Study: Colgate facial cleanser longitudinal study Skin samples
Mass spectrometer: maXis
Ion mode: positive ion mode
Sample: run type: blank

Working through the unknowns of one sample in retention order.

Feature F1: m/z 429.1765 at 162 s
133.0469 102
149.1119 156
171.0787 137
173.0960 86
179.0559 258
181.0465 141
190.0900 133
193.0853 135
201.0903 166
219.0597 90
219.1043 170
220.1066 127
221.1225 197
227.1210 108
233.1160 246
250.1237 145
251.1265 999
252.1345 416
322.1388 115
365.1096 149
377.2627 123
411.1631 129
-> Formula candidates: C21H25N4O6+ (score 0.29, explains 83%).

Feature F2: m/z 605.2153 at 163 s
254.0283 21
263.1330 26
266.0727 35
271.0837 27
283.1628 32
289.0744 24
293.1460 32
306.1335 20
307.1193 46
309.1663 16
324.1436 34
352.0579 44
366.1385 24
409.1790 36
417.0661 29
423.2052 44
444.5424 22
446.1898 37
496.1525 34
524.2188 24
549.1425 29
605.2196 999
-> [M+Na]+ of C28H38O13; a weak lead is Lyoniresinol 9'-glucoside, COc1cc(C2c3c(cc(OC)c(O)c3OC)CC(CO)C2COC2OC(CO)C(O)C(O)C2O)cc(OC)c1O or something close to it. This scan alone may not settle the call. Confidence 0.52.
Peak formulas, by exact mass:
289.0744 = C8H17O11+
307.1193 = C16H19O6+
309.1663 = C15H26NaO5+
605.2196 = precursor
Chance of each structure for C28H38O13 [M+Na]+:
Lyoniresinol 9'-glucoside, COc1cc(C2c3c(cc(OC)c(O)c3OC)CC(CO)C2COC2OC(CO)C(O)C(O)C2O)cc(OC)c1O (0.52)
other (0.48)

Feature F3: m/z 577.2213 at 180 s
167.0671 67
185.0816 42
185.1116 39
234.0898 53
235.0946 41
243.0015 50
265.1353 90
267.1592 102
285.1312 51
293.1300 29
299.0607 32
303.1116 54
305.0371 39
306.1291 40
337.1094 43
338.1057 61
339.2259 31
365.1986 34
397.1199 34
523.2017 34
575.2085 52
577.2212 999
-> Tentative composition C27H38NaO12+. This scan alone may not settle the call. Confidence 0.76.
Peak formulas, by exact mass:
167.0671 = C7H12NaO3+
185.0816 = C9H13O4+
267.1592 = C15H23O4+
299.0607 = C9H15O11+
337.1094 = C11H22NaO10+
577.2212 = precursor
Chance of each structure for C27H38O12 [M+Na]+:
Ssioriside, COc1cc(CC(CO)C(COC2OCC(O)C(O)C2O)Cc2cc(OC)c(O)c(OC)c2)cc(OC)c1O (0.27)
other (0.73)

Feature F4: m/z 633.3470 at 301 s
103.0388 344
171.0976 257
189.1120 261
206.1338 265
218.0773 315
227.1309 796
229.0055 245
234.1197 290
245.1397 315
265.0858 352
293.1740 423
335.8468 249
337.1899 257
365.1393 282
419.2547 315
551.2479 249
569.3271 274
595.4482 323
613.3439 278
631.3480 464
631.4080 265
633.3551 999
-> Mass differences fit HF to 613.3439. Small ions: 103.0388 C4H7O3+.

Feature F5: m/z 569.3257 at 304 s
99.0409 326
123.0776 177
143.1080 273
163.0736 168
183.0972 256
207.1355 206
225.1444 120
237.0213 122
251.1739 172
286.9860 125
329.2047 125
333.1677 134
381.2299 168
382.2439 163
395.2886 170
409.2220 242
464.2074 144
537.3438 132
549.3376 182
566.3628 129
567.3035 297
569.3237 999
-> Tentative composition C28H50NaO10+. Another ion of the same compound would help confirm this.

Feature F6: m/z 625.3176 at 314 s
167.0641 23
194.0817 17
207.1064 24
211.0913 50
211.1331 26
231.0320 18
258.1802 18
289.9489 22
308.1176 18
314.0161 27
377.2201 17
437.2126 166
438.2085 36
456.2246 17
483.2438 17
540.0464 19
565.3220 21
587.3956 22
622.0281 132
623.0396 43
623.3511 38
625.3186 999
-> Tentative composition C30H50NaO12+. This scan alone may not settle the call.

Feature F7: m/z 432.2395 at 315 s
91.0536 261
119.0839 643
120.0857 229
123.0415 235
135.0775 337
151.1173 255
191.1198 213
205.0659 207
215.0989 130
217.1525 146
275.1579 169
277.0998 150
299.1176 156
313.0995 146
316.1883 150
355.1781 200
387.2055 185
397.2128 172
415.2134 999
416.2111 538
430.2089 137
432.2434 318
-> Ion formula C24H34NO6+; adduct and structure open. This scan alone may not settle the call. Much of the strong signal is not assigned to this ion.

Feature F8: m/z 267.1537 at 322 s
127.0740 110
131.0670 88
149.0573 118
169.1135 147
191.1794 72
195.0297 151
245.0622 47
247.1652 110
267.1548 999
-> Tentative composition C13H24NaO4+. This scan alone may not settle the call.

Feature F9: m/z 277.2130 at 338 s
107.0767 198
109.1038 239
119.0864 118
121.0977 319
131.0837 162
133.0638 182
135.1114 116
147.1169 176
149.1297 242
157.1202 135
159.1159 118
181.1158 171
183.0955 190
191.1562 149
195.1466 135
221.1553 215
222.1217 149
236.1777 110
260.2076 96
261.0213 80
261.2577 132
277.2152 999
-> Tentative composition C16H30NaO2+. Another ion of the same compound would help confirm this.

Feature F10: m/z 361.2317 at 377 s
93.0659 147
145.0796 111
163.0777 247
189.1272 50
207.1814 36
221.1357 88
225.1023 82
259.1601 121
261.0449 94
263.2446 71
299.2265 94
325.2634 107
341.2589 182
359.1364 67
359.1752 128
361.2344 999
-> Tentative composition C20H34NaO4+. Another ion of the same compound would help confirm this.

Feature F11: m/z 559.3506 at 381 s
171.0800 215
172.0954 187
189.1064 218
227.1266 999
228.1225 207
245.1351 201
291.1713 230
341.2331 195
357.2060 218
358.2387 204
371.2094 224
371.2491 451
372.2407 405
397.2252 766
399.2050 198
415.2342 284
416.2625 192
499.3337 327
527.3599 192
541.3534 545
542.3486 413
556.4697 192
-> Tentative composition C29H51O10+. This scan alone may not settle the call. Much of the strong signal is not assigned to this ion.

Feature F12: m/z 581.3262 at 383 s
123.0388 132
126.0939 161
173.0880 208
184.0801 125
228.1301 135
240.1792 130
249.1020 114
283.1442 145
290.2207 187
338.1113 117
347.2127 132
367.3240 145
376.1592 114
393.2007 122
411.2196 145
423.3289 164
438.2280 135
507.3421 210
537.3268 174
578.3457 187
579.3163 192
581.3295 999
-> Tentative composition C29H50NaO10+. Another ion of the same compound would help confirm this. Much of the strong signal is not assigned to this ion.

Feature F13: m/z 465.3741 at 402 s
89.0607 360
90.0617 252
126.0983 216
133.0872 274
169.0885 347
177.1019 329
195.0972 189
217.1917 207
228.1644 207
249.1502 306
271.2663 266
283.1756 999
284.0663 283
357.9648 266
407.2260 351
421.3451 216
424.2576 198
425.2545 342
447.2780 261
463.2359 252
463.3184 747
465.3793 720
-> Tentative composition C25H53O7+. This scan alone may not settle the call. Much of the strong signal is not assigned to this ion.

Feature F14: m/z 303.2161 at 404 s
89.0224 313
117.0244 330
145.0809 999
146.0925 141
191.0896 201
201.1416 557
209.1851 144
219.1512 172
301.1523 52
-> Tentative composition C16H31O5+. This scan alone may not settle the call. Much of the strong signal is not assigned to this ion.

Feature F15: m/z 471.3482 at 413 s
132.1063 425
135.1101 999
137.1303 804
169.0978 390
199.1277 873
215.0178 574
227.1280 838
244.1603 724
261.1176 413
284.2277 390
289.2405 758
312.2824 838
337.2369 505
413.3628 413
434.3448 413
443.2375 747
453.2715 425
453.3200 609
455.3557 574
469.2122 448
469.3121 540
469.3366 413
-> Ion formula C30H47O4+; adduct and structure open. This scan alone may not settle the call. Much of the strong signal is not assigned to this ion.

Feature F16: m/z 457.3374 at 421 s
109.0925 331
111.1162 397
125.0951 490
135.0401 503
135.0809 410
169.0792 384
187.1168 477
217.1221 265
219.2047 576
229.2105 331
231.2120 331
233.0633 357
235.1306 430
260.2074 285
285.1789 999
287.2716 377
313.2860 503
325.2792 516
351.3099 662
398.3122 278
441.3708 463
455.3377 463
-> Small ions: 111.1162 C8H15+.

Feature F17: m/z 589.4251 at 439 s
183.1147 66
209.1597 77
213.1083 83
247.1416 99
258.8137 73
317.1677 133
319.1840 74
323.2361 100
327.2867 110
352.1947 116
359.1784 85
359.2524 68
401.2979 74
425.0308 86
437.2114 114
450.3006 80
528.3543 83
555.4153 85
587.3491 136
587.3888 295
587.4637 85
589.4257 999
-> Ion formula C30H62NaO9+; adduct and structure open. Another ion of the same compound would help confirm this.

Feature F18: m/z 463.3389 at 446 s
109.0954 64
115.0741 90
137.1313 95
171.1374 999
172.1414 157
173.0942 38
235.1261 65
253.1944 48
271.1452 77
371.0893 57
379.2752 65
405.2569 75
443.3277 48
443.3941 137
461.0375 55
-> Tentative composition C28H47O5+. This scan alone may not settle the call. Confidence 0.80.
Peak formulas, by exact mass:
115.0741 = C6H11O2+
137.1313 = C10H17+
171.1374 = C10H19O2+
253.1944 = C19H25+

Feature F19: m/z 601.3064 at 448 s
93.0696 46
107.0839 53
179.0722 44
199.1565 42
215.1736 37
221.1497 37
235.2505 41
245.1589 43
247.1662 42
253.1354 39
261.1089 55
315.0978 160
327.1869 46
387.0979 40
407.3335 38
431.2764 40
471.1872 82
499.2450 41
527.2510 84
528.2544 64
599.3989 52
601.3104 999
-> Tentative composition C28H51NaO10P+. This scan alone may not settle the call. Confidence 0.73.
Peak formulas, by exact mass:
93.0696 = C7H9+
221.1497 = C12H22NaO2+
247.1662 = C14H24NaO2+
407.3335 = C22H47O6+
601.3104 = precursor

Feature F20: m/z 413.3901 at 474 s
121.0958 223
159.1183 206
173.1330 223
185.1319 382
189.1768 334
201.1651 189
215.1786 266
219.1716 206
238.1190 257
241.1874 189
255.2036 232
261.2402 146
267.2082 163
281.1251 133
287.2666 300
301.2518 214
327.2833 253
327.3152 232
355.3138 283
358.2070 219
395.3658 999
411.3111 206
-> Small ions: 173.1330 C13H17+, 121.0958 C4H13N2O2+.

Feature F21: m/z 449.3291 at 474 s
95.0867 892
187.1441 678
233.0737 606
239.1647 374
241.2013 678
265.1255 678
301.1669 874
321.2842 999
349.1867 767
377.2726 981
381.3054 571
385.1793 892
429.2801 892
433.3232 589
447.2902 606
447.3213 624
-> Tentative composition C27H45O5+. This scan alone may not settle the call.

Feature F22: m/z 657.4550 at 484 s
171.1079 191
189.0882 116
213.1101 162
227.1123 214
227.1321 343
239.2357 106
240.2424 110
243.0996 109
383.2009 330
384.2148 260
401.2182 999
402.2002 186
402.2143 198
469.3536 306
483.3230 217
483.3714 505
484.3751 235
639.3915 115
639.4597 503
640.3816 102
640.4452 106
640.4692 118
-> Ion formula C36H65O10+; adduct and structure open. This scan alone may not settle the call.
